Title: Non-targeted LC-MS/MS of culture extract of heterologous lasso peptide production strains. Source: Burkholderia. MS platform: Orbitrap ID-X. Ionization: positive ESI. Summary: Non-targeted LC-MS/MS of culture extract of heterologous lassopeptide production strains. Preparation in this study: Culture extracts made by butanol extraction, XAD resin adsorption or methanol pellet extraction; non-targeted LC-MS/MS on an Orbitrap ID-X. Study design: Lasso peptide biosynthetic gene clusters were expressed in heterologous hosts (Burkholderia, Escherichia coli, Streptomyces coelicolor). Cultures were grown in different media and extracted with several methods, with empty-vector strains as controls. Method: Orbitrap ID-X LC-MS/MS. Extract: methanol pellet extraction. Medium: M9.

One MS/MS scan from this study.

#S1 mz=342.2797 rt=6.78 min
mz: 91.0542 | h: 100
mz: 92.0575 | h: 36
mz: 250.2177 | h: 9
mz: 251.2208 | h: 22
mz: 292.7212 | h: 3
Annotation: The ion is C23H36NO+. A better scan would help confirm this.
Peak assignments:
91.0542: C7H7+
